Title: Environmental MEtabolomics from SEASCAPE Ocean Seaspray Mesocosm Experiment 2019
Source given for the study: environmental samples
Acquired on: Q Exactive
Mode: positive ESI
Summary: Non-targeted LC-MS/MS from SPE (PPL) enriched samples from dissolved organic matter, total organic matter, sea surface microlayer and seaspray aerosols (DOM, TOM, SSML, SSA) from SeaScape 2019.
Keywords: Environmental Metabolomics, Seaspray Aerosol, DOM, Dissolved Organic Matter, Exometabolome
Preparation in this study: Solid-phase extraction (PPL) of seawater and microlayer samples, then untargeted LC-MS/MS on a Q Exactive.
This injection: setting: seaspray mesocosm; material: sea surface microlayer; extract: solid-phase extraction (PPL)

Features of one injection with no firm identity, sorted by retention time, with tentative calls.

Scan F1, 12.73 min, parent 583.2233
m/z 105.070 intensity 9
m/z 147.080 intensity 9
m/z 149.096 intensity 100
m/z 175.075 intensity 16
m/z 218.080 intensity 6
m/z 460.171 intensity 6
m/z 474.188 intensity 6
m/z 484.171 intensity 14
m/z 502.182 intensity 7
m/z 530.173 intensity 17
Low-mass fragments fit 149.096 C10H13O+, 105.070 C8H9+.

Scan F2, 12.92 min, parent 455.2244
m/z 97.101 intensity 3 label C7H13+
m/z 107.085 intensity 2
m/z 125.096 intensity 9 label C8H13O+
m/z 171.102 intensity 6 label C9H15O3+
m/z 189.112 intensity 17 label C9H17O4+
m/z 197.825 intensity 2
m/z 211.094 intensity 68 label C9H16NaO4+
m/z 245.138 intensity 23 label C12H21O5+
m/z 267.120 intensity 72 label C12H20NaO5+
m/z 455.224 intensity 100 label precursor
Best ion formula, uncertain: C21H36NaO9+.

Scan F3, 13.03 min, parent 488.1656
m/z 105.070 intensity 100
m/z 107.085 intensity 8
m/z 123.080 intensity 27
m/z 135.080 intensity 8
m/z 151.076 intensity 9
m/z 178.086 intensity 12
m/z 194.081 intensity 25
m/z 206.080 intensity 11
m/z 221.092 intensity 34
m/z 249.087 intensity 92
Candidate ion formulas, none certain: C23H26N3O9+, score 0.65. Top candidate: [M+H]+ of C23H25N3O9. Assuming C23H26N3O9+: fragments: 249.087 C12H13N2O4+, 221.092 C11H13N2O3+, 206.080 C11H12NO3+, 194.081 C10H12NO3+, 178.086 C10H12NO2+, 151.076 C9H11O2+, 135.080 C9H11O+, 123.080 C8H11O+, 107.085 C8H11+, 105.070 C8H9+.

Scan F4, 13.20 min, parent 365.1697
m/z 146.981 intensity 92 label C2H5NaO4P+
m/z 149.023 intensity 15
m/z 164.992 intensity 26 label C2H7NaO5P+
m/z 203.044 intensity 9 label C6H13NaO4P+
m/z 207.065 intensity 32
m/z 221.054 intensity 10 label C6H15NaO5P+
m/z 247.070 intensity 28 label C8H17NaO5P+
m/z 265.081 intensity 100 label C8H19NaO6P+
m/z 321.143 intensity 13 label C12H27NaO6P+
m/z 365.167 intensity 66 label precursor
Likely bis(2-butoxyethyl) 2-hydroxyethyl phosphate, CCCCOCCOP(=O)(OCCO)OCCOCCCC (C14H31O7P, [M+Na]+). Likely class: Organic phosphoric acids and derivatives. (p = 0.73).
Chance of each structure for C14H31O7P [M+Na]+: bis(2-butoxyethyl) 2-hydroxyethyl phosphate, CCCCOCCOP(=O)(OCCO)OCCOCCCC, p=0.73; something else, p=0.27

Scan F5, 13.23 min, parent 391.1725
m/z 71.085 intensity 2
m/z 139.073 intensity 4 label C6H12NaO2+
m/z 148.917 intensity 1
m/z 149.023 intensity 43 label C8H5O3+
m/z 167.033 intensity 2
m/z 227.803 intensity 1
m/z 299.230 intensity 1
m/z 305.064 intensity 1
m/z 305.098 intensity 3
m/z 391.173 intensity 100 label precursor
Best ion formula, uncertain: C19H28NaO7+. (p = 0.52)

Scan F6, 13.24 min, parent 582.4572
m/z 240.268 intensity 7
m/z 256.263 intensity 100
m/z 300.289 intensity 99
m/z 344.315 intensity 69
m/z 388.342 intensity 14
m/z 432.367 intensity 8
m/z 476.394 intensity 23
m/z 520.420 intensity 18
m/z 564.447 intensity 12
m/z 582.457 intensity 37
Candidate ion formulas, none certain: C30H64NO9+, score 0.89. Top candidate: [M+H]+ of C30H63NO9. Assuming C30H64NO9+: peaks explained: 564.447 C30H62NO8+, 520.420 C28H58NO7+, 476.394 C26H54NO6+, 432.367 C24H50NO5+, 388.342 C22H46NO4+, 344.315 C20H42NO3+, 300.289 C18H38NO2+, 256.263 C16H34NO+, 240.268 C16H34N+. Neutral losses: H2O to 564.447.

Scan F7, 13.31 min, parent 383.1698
m/z 59.049 intensity 14 label C3H7O+
m/z 69.069 intensity 6 label C5H9+
m/z 79.054 intensity 7 label C6H7+
m/z 131.070 intensity 7 label C6H11O3+
m/z 149.023 intensity 64 label C8H5O3+
m/z 167.034 intensity 100 label C8H7O4+
m/z 185.044 intensity 6 label C8H9O5+
m/z 207.065 intensity 15 label C11H11O4+
m/z 253.107 intensity 49 label C13H17O5+
m/z 293.138 intensity 24 label C16H21O5+
Ion C19H27O8+, likely [M+H]+ of C19H26O8; structure open. Likely class: Benzene and substituted derivatives. (p = 0.74)

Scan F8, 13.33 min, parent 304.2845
m/z 57.070 intensity 6 label C4H9+
m/z 71.085 intensity 10 label C5H11+
m/z 74.060 intensity 25 label C3H8NO+
m/z 85.101 intensity 8 label C6H13+
m/z 86.060 intensity 6 label C4H8NO+
m/z 118.086 intensity 12 label C5H12NO2+
m/z 122.081 intensity 100 label C4H12NO3+
m/z 226.893 intensity 7
m/z 256.263 intensity 11 label C16H34NO+
m/z 304.284 intensity 75 label precursor
[M+H]+ of C17H37NO3; a weak lead is N,N-bis(2-hydroxyethyl)tridecan-1-amine oxide, CCCCCCCCCCCCC[N+]([O-])(CCO)CCO or something close to it. (p = 0.50).
Chance of each structure for C17H37NO3 [M+H]+: N,N-bis(2-hydroxyethyl)tridecan-1-amine oxide, CCCCCCCCCCCCC[N+]([O-])(CCO)CCO, p=0.50; CCCCCCCCCCCC(C)[N+]([O-])(CCO)CCO (in silico), p=0.03; something else, p=0.47

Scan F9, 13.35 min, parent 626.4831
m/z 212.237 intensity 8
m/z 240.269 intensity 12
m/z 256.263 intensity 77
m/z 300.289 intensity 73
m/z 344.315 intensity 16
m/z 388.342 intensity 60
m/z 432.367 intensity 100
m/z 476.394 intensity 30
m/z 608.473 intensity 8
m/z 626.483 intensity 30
Candidate ion formulas, none certain: C32H68NO10+, score 0.74. Assuming C32H68NO10+: main product ions: 608.473 C32H66NO9+, 476.394 C26H54NO6+, 432.367 C24H50NO5+, 388.342 C22H46NO4+, 344.315 C20H42NO3+, 300.289 C18H38NO2+, 256.263 C16H34NO+, 240.269 C16H34N+, 212.237 C14H30N+.

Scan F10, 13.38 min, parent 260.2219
m/z 70.065 intensity 7 label C4H8N+
m/z 71.085 intensity 3
m/z 85.101 intensity 3
m/z 88.075 intensity 66 label C4H10NO+
m/z 95.085 intensity 2
m/z 106.086 intensity 100 label C4H12NO2+ (*N(CCO)CCO)
m/z 155.143 intensity 2
m/z 199.169 intensity 59 label C12H23O2+
m/z 242.211 intensity 8 label C14H28NO2+
m/z 260.221 intensity 5 label precursor
Likely N,N-bis(2-hydroxyethyl)decanamide, CCCCCCCCCC(=O)N(CCO)CCO (C14H29NO3, [M+H]+). Likely class: Fatty Acyls. (p = 0.77).
Chance of each structure for C14H29NO3 [M+H]+: N,N-bis(2-hydroxyethyl)decanamide, CCCCCCCCCC(=O)N(CCO)CCO, p=0.77; something else, p=0.23

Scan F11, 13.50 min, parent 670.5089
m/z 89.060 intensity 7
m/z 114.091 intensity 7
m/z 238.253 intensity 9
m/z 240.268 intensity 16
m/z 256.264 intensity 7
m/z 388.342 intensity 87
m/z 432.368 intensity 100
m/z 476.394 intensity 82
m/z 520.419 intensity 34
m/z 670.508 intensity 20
Candidate ion formulas, none certain: C34H72NO11+, score 0.50. Assuming C34H72NO11+: fragment formulas: 520.419 C28H58NO7+, 476.394 C26H54NO6+, 432.368 C24H50NO5+, 388.342 C22H46NO4+, 240.268 C16H34N+, 238.253 C16H32N+, 89.060 C4H9O2+.

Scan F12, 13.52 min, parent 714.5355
m/z 89.059 intensity 9 label C4H9O2+
m/z 238.253 intensity 11 label C16H32N+
m/z 240.268 intensity 19 label C16H34N+
m/z 256.263 intensity 13 label C16H34NO+
m/z 388.342 intensity 92 label C22H46NO4+
m/z 432.367 intensity 100 label C24H50NO5+
m/z 476.394 intensity 61 label C26H54NO6+
m/z 520.419 intensity 66 label C28H58NO7+
m/z 564.447 intensity 26 label C30H62NO8+
m/z 714.537 intensity 15 label precursor
Best ion formula, uncertain: C36H76NO12+. (p = 0.61).
Chance of each structure for C36H75NO12 [M+H]+: CCCCCCCCCCCCN(CCOCCOCCOCCOCCOCCO)CCOCCOCCOCCOCCOCCO (in silico), p=0.16; something else, p=0.84

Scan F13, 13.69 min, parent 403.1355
m/z 114.106 intensity 3
m/z 137.057 intensity 6 label C6H10NaO2+
m/z 167.897 intensity 3
m/z 250.987 intensity 3
m/z 255.911 intensity 4
m/z 289.067 intensity 10 label C13H14NaO6+
m/z 303.084 intensity 18 label C14H16NaO6+
m/z 314.988 intensity 3
m/z 315.194 intensity 3
m/z 403.135 intensity 100 label precursor
Best ion formula, uncertain: C19H24NaO8+. A better scan would help confirm this. (p = 0.88).
Chance of each structure for C19H24O8 [M+Na]+: 3,15-Diacetyldeoxynivalenol, CC(=O)OCC12C(C=C(C)C(=O)C1O)OC1C(OC(C)=O)CC2(C)C12CO2, p=0.05; 8-Oxodiacetoxyscirpenol, CC(=O)OCC12CC(=O)C(C)=CC1OC1C(O)C(OC(C)=O)C2(C)C12CO2, p=0.05; something else, p=0.90

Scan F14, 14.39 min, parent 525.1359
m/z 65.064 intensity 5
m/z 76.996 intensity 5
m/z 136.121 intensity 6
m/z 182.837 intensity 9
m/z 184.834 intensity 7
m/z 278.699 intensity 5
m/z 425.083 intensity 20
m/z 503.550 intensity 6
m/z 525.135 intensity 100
Best ion formula, uncertain: C25H26NaO11+. A better scan would help confirm this.

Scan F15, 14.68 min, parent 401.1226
m/z 69.069 intensity 8 label C5H9+
m/z 78.004 intensity 7
m/z 116.837 intensity 7
m/z 125.873 intensity 10
m/z 149.023 intensity 100 label C8H5O3+
m/z 149.142 intensity 6
m/z 235.095 intensity 19 label C13H15O4+
m/z 275.817 intensity 6
m/z 355.220 intensity 10
m/z 389.743 intensity 7
Best ion formula, uncertain: C21H21O8+. (p = 0.86).
Chance of each structure for C21H20O8 [M+H]+: CC(C)(COC(=O)c1ccccc1C(=O)O)COC(=O)c1ccccc1C(=O)O, p=0.13; CC(C)(COC(=O)c1cccc(C(=O)O)c1)COC(=O)c1cccc(C(=O)O)c1, p=0.04; CC(C)(COC(=O)c1ccc(C(=O)O)cc1)COC(=O)c1ccc(C(=O)O)cc1, p=0.03; something else, p=0.80

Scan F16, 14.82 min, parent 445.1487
m/z 69.070 intensity 14 label C5H9+
m/z 113.068 intensity 5
m/z 149.023 intensity 100 label C8H5O3+
m/z 167.034 intensity 6 label C8H7O4+
m/z 193.049 intensity 84 label C10H9O4+
m/z 217.086 intensity 17 label C13H13O3+
m/z 235.095 intensity 26
m/z 279.122 intensity 15 label C15H19O5+
m/z 341.065 intensity 30 label C18H13O7+
m/z 359.075 intensity 18 label C18H15O8+
Ion C23H25O9+, likely [M+H]+ of C23H24O9; structure open. (p = 0.86)

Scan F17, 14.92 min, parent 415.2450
m/z 55.054 intensity 16 label C4H7+
m/z 57.070 intensity 16 label C4H9+
m/z 71.049 intensity 11 label C4H7O+
m/z 83.085 intensity 20 label C6H11+
m/z 98.984 intensity 37 label H4O4P+
m/z 101.096 intensity 27 label C6H13O+
m/z 125.000 intensity 24 label C2H6O4P+
m/z 143.010 intensity 100 label C2H8O5P+
m/z 199.073 intensity 41 label C6H16O5P+
m/z 243.099 intensity 33 label C8H20O6P+
Ion C18H40O8P+, likely [M+H]+ of C18H39O8P; structure open. Likely class: Organic phosphoric acids and derivatives. (p = 0.99).
Chance of each structure for C18H39O8P [M+H]+: bis(2-butoxyethyl) 2-(3-hydroxybutoxy)ethyl phosphate, CCCCOCCOP(=O)(OCCOCCCC)OCCOCCC(C)O, p=0.30; bis(2-butoxyethyl) 2-(2-hydroxybutoxy)ethyl phosphate, CCCCOCCOP(=O)(OCCOCCCC)OCCOCC(O)CC (in silico), p=0.06; bis(2-butoxyethyl) 2-(4-hydroxybutoxy)ethyl phosphate, CCCCOCCOP(=O)(OCCOCCCC)OCCOCCCCO, p=0.05; bis(2-butoxyethyl) 2-(1-hydroxybutoxy)ethyl phosphate, CCCCOCCOP(=O)(OCCOCCCC)OCCOC(O)CCC, p=0.05; something else, p=0.54

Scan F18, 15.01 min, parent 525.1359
m/z 107.086 intensity 3 label C8H11+
m/z 149.023 intensity 7 label C8H5O3+
m/z 171.005 intensity 7
m/z 223.979 intensity 2
m/z 235.096 intensity 7 label C13H15O4+
m/z 257.078 intensity 15 label C13H14NaO4+
m/z 291.048 intensity 2 label C12H12NaO7+
m/z 359.110 intensity 4 label C17H20NaO7+
m/z 467.131 intensity 40
m/z 525.135 intensity 100 label precursor
Ion C25H26NaO11+, likely [M+Na]+ of C25H26O11; structure open. (p = 0.83)

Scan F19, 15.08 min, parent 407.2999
m/z 57.033 intensity 100 label C3H5O+
m/z 59.049 intensity 46 label C3H7O+
m/z 81.069 intensity 18 label C6H9+
m/z 97.065 intensity 21 label C6H9O+
m/z 99.080 intensity 34 label C6H11O+
m/z 115.075 intensity 71 label C6H11O2+
m/z 117.091 intensity 15 label C6H13O2+
m/z 157.122 intensity 35 label C9H17O2+
m/z 186.221 intensity 11
m/z 193.048 intensity 14
Tentatively C=CCOCC(C)OCC(C)OCC(C)OCC(C)OCC(C)OCC(C)O (C21H42O7, [M+H]+). (p = 0.54).
Chance of each structure for C21H42O7 [M+H]+: C=CCOCC(C)OCC(C)OCC(C)OCC(C)OCC(C)OCC(C)O, p=0.54; something else, p=0.46

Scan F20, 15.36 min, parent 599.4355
m/z 59.049 intensity 100 label C3H7O+
m/z 63.886 intensity 5
m/z 115.074 intensity 10 label C6H11O2+
m/z 117.090 intensity 50 label C6H13O2+
m/z 203.050 intensity 5
m/z 213.861 intensity 5
m/z 270.010 intensity 5
m/z 270.155 intensity 5
m/z 283.044 intensity 5
m/z 420.502 intensity 6
Tentatively PPG (10), CC(O)COC(C)COC(C)COC(C)COC(C)COC(C)COC(C)COC(C)COC(C)COC(C)CO (C30H62O11, [M+H]+). Likely class: Organooxygen compounds. (p = 0.70).
Chance of each structure for C30H62O11 [M+H]+: PPG (10), CC(O)COC(C)COC(C)COC(C)COC(C)COC(C)COC(C)COC(C)COC(C)COC(C)CO, p=0.70; CC(O)COC(C)COC(C)COC(C)COC(C)COCC(C)OCC(C)OCC(C)OCC(C)OCC(C)O, p=0.05; something else, p=0.25

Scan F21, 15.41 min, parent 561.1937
m/z 149.022 intensity 18 label C8H5O3+
m/z 167.033 intensity 10 label C8H7O4+
m/z 217.086 intensity 20 label C13H13O3+
m/z 241.032 intensity 24 label C8H10NaO7+
m/z 253.107 intensity 29 label C13H17O5+
m/z 275.737 intensity 7
m/z 321.169 intensity 39 label C18H25O5+
m/z 475.120 intensity 20 label C21H24NaO11+
m/z 503.186 intensity 8 label C24H32NaO10+
m/z 561.194 intensity 100 label precursor
Ion C26H34NaO12+, likely [M+Na]+ of C26H34O12; structure open. (p = 0.76)

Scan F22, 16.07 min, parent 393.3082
m/z 109.981 intensity 1
m/z 126.052 intensity 45 label C4H9NNaO2+
m/z 142.170 intensity 1
m/z 192.986 intensity 2
m/z 268.263 intensity 37 label C17H34NO+
m/z 290.245 intensity 46 label C17H33NNaO+
m/z 293.072 intensity 1
m/z 335.302 intensity 100 label C19H40N2NaO+
m/z 393.308 intensity 14 label precursor
Likely Myristamidopropyl betaine, CCCCCCCCCCCCCC(=O)NCCC[N+](C)(C)CC(=O)[O-] or a close isomer (C21H42N2O3, [M+Na]+). Likely class: Carboxylic acids and derivatives. (p = 0.74).
Chance of each structure for C21H42N2O3 [M+Na]+: Myristamidopropyl betaine, CCCCCCCCCCCCCC(=O)NCCC[N+](C)(C)CC(=O)[O-], p=0.74; something else, p=0.26

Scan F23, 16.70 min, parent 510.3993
m/z 57.033 intensity 100 label C3H5O+
m/z 59.049 intensity 36 label C3H7O+
m/z 81.069 intensity 18 label C6H9+
m/z 97.064 intensity 14 label C6H9O+
m/z 99.080 intensity 43 label C6H11O+
m/z 115.075 intensity 77 label C6H11O2+
m/z 117.090 intensity 21 label C6H13O2+
m/z 157.122 intensity 87 label C9H17O2+
m/z 187.855 intensity 9
m/z 366.882 intensity 7
Ion C26H56NO8+, likely [M+NH4]+ of C26H52O8; structure open. Likely class: Organooxygen compounds. (p = 0.73).
Chance of each structure for C26H52O8 [M+NH4]+: C=CCOCC(C)OCC(C)OCC(C)OCC(C)OCC(C)OCC(C)OCC(C)OCC (in silico), p=0.08; C=CCOC(C)COC(C)COC(C)COC(C)COC(C)COC(C)COC(C)COCC (in silico), p=0.04; something else, p=0.88

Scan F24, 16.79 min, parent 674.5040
m/z 57.033 intensity 9 label C3H5O+
m/z 59.049 intensity 100 label C3H7O+
m/z 97.048 intensity 4
m/z 115.075 intensity 16 label C6H11O2+
m/z 117.091 intensity 60 label C6H13O2+
m/z 119.967 intensity 6
m/z 157.121 intensity 5
m/z 175.131 intensity 9
m/z 274.211 intensity 4
m/z 339.716 intensity 4
Likely PPG (11), CC(O)COC(C)COC(C)COC(C)COC(C)COC(C)COC(C)COC(C)COC(C)COC(C)COC(C)CO (C33H68O12, [M+NH4]+). A better scan would help confirm this. (p = 0.77).
Chance of each structure for C33H68O12 [M+NH4]+: PPG (11), CC(O)COC(C)COC(C)COC(C)COC(C)COC(C)COC(C)COC(C)COC(C)COC(C)COC(C)CO, p=0.77; something else, p=0.23

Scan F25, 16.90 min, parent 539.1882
m/z 95.128 intensity 3
m/z 119.018 intensity 3
m/z 171.005 intensity 7
m/z 193.001 intensity 3
m/z 224.965 intensity 3
m/z 226.121 intensity 3
m/z 257.078 intensity 7 label C13H14NaO4+
m/z 423.104 intensity 28 label C21H20NaO8+
m/z 443.529 intensity 3
m/z 539.188 intensity 100 label precursor
Ion C27H32NaO10+, likely [M+Na]+ of C27H32O10; structure open. A better scan would help confirm this. (p = 0.90)

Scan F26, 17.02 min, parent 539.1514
m/z 149.024 intensity 2
m/z 171.004 intensity 4
m/z 187.228 intensity 2
m/z 195.063 intensity 36 label C8H12NaO4+
m/z 257.078 intensity 5 label C13H14NaO4+
m/z 281.099 intensity 100 label C12H18NaO6+
m/z 360.750 intensity 2
m/z 367.136 intensity 63
m/z 453.172 intensity 24
m/z 539.147 intensity 30 label precursor
Ion C26H28NaO11+, likely [M+Na]+ of C26H28O11; structure open. (p = 0.81).
Chance of each structure for C26H28O11 [M+Na]+: O=C1OCCOCCOCCOC(=O)c2ccccc2C(=O)OCCOCCOC(=O)c2ccccc21 (in silico), p=0.10; something else, p=0.90

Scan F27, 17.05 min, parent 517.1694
m/z 59.049 intensity 8 label C3H7O+
m/z 69.033 intensity 45 label C4H5O+
m/z 117.054 intensity 36 label C5H9O3+
m/z 149.023 intensity 100 label C8H5O3+
m/z 155.069 intensity 10 label C8H11O3+
m/z 163.039 intensity 34 label C9H7O3+
m/z 207.064 intensity 9 label C11H11O4+
m/z 217.084 intensity 14
m/z 235.097 intensity 20
m/z 415.138 intensity 20 label C22H23O8+
Ion C26H29O11+, likely [M+H]+ of C26H28O11; structure open. (p = 0.83)

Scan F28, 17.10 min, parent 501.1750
m/z 69.069 intensity 5 label C5H9+
m/z 149.023 intensity 100 label C8H5O3+
m/z 203.068 intensity 3
m/z 217.086 intensity 10 label C13H13O3+
m/z 235.096 intensity 16 label C13H15O4+
m/z 249.074 intensity 7 label C13H13O5+
m/z 267.086 intensity 5 label C13H15O6+
m/z 335.146 intensity 3
m/z 383.112 intensity 13 label C21H19O7+
m/z 401.123 intensity 8 label C21H21O8+
Ion C26H29O10+, likely [M+H]+ of C26H28O10; structure open. (p = 0.85)

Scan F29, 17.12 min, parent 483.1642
m/z 69.070 intensity 5 label C5H9+
m/z 149.023 intensity 100 label C8H5O3+
m/z 203.069 intensity 5 label C12H11O3+
m/z 217.086 intensity 11 label C13H13O3+
m/z 235.096 intensity 11 label C13H15O4+
m/z 369.208 intensity 4
m/z 383.112 intensity 9 label C21H19O7+
m/z 397.199 intensity 5
m/z 401.123 intensity 4
m/z 427.247 intensity 5
Best ion formula, uncertain: C26H27O9+. Another ion of the same compound would help confirm this. (p = 0.76)

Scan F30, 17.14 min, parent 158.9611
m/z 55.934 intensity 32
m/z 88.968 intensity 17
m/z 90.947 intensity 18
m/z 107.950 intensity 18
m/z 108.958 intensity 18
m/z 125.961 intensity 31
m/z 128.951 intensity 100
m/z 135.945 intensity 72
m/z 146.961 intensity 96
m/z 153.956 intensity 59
Reads as inorganic or metal-containing ion. (p = 0.80)
